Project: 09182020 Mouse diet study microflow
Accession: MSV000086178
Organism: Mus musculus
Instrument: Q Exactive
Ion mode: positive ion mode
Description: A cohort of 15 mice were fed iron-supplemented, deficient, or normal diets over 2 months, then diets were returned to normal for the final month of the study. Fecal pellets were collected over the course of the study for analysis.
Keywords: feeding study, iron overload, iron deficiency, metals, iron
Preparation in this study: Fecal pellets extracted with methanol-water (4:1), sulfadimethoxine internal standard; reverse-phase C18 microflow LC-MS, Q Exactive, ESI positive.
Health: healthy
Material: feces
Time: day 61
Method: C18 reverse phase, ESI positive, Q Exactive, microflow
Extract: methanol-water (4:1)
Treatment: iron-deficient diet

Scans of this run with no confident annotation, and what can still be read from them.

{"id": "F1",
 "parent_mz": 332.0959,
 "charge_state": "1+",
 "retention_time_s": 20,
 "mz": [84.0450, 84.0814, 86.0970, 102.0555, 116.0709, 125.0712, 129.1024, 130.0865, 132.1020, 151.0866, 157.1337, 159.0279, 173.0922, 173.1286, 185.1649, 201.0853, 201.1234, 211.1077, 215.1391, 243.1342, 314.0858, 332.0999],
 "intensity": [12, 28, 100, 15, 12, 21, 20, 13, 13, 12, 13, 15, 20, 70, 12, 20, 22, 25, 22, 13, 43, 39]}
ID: Losses from the precursor: H2O to 314.0858. By mass alone: 173.0922 C7H13N2O3+, 151.0866 C8H11N2O+, 132.1020 C6H14NO2+, 130.0865 C6H12NO2+, 129.1024 C6H13N2O+, 125.0712 C6H9N2O+, 116.0709 C5H10NO2+, 102.0555 C4H8NO2+, 86.0970 C5H12N+, 84.0814 C5H10N+, 84.0450 C4H6NO+.

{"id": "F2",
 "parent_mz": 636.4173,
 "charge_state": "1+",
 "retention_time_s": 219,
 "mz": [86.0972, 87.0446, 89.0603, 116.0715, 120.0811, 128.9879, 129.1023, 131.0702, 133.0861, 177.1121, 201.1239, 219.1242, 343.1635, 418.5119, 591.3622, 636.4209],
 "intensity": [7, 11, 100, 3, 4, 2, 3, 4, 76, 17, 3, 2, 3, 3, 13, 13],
 "assignment": ["", "C4H7O2+", "C4H9O2+", "", "", "", "", "C6H11O3+", "C6H13O3+", "C8H17O4+", "", "", "", "", "", "C28H62NO14+ precursor"]}
ID: Ion formula probably C28H62NO14+. Class: Organooxygen compounds. (p = 0.60).
Candidates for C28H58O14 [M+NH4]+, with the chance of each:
- OCCOCCOCCOCCOCCOCCOCCCCOCCOCCOCCOCCOCCOCCO (in silico) (0.10)
- CCOCCOCCOCCOCCOCCOCCOCCOCCOCCOCCOCCOCCOCCO (0.04)
- none of these (0.86)

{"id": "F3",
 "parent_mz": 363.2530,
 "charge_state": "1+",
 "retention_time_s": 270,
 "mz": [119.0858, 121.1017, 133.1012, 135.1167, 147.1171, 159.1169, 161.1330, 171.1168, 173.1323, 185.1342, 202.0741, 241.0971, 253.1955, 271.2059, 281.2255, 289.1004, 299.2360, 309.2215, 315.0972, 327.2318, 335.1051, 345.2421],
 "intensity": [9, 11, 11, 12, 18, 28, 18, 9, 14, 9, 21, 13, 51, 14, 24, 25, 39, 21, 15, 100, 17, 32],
 "assignment": ["C9H11+", "C9H13+", "C10H13+", "C10H15+", "C11H15+", "C12H15+", "C12H17+", "C13H15+", "C13H17+", "", "", "", "C19H25+", "C19H27O+ (loss of C3H8O3)", "", "", "", "C22H29O+ (loss of 3 H2O)", "", "C22H31O2+ (loss of 2 H2O)", "", "C22H33O3+ (loss of H2O)"]}
ID: Ion C22H35O4+, likely [M+H]+ of C22H34O4; structure open. Class: Steroids and steroid derivatives. (p = 0.84).
Candidates, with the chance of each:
- Dinorhyocholic acid, CC(C(=O)O)C1CCC2C3C(O)C(O)C4CC(O)CCC4(C)C3CCC12C as [M+H-H2O]+ (0.12)
- CC1C(=O)OC2CC3C4CCC5CC(O)C(O)CC5(C)C4CCC3(C)C21 as [M+H]+ (0.09)
- CC(C(=O)O)C1CCC2C3CCC4CC(O)CCC4(C)C3C(=O)CC12C as [M+H]+ (0.08)
- Dinoravicholic acid, CC(C(=O)O)C1C(O)CC2C3C(O)CC4CC(O)CCC4(C)C3CCC21C as [M+H-H2O]+ (0.07)
- none of these (0.64)

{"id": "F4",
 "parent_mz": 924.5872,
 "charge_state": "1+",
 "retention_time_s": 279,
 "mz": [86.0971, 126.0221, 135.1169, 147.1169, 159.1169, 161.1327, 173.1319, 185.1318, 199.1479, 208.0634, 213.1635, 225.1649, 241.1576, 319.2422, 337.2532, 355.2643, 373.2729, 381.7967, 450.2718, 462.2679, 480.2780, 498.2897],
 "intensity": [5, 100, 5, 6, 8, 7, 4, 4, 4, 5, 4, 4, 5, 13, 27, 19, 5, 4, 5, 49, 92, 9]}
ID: By mass alone: 161.1327 C12H17+, 159.1169 C12H15+, 147.1169 C11H15+.

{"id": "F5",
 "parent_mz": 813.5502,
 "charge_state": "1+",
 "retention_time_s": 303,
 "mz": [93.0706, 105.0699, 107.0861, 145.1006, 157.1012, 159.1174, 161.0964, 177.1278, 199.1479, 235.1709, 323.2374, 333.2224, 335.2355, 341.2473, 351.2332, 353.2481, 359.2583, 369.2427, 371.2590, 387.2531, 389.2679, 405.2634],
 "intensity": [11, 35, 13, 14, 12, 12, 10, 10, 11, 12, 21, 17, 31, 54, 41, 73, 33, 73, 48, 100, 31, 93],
 "assignment": ["C7H9+", "C8H9+", "C8H11+", "C11H13+", "C12H13+", "C12H15+", "C11H13O+", "C12H17O+", "C15H19+", "", "C23H31O+", "C24H29O+", "", "C23H33O2+", "C24H31O2+", "C24H33O2+", "C23H35O3+", "C24H33O3+", "C24H35O3+", "C24H35O4+", "C24H37O4+", "C24H37O5+"]}
ID: Ion formula probably C48H77O10+. (p = 0.81)

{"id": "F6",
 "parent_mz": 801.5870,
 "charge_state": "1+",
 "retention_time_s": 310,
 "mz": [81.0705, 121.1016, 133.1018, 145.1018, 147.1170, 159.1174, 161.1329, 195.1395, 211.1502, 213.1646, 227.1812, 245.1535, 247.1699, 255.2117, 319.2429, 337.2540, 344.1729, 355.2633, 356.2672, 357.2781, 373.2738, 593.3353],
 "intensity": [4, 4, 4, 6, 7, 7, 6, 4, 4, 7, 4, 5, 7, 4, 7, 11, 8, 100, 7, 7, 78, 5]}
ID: By mass alone: 161.1329 C12H17+, 159.1174 C12H15+, 147.1170 C11H15+, 145.1018 C11H13+.

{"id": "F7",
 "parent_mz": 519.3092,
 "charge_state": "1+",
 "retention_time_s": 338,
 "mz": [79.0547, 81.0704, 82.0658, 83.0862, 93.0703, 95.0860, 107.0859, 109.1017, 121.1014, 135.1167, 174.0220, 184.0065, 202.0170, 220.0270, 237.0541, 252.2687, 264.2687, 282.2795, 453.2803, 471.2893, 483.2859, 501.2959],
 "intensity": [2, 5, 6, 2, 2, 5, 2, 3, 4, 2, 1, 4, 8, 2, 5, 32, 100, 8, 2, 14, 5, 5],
 "assignment": ["", "C6H9+", "C5H8N+", "", "", "C7H11+", "", "", "", "", "", "C7H6NO3S+", "C7H8NO4S+", "", "", "C17H34N+", "C18H34N+", "C18H36NO+", "", "C24H43N2O5S+ (loss of CH4O2)", "", ""]}
ID: Ion formula probably C25H47N2O7S+. (p = 0.57)

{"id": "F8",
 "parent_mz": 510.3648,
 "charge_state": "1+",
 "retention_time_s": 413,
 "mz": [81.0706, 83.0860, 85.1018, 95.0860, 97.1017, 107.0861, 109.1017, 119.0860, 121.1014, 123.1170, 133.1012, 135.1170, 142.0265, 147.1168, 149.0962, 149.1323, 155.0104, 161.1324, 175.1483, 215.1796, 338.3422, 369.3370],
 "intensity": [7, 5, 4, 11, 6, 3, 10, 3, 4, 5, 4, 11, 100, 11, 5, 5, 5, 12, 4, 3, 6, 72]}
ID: By mass alone: 161.1324 C12H17+, 149.1323 C11H17+, 147.1168 C11H15+, 135.1170 C10H15+, 109.1017 C8H13+, 97.1017 C7H13+, 95.0860 C7H11+, 83.0860 C6H11+.

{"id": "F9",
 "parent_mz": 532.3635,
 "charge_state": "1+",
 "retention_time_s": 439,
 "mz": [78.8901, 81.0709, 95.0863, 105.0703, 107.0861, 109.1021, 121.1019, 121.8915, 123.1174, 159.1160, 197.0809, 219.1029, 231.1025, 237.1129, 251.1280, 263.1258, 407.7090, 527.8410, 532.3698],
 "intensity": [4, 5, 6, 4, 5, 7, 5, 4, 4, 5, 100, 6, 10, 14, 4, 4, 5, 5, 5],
 "assignment": ["", "C6H9+", "C7H11+", "C8H9+", "C8H11+", "C8H13+", "C9H13+", "", "C9H15+", "", "C10H13O4+", "", "C14H15O3+", "C13H17O4+", "C14H19O4+", "", "", "", "C31H50NO6+ precursor"]}
ID: Ion C31H50NO6+, likely [M+NH4]+ of C31H46O6; structure open. Class: Prenol lipids. (p = 0.80)

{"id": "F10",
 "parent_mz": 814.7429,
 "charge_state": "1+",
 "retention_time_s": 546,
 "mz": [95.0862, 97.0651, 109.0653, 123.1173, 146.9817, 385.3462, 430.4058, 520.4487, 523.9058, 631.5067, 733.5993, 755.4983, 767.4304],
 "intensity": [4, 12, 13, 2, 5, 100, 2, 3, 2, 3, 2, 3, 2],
 "assignment": ["", "C6H9O+", "C7H9O+", "", "", "C27H45O+", "", "", "", "", "", "", ""]}
ID: Ion formula probably C56H96NO2+. Another ion of the same compound would help confirm this. (p = 0.62)
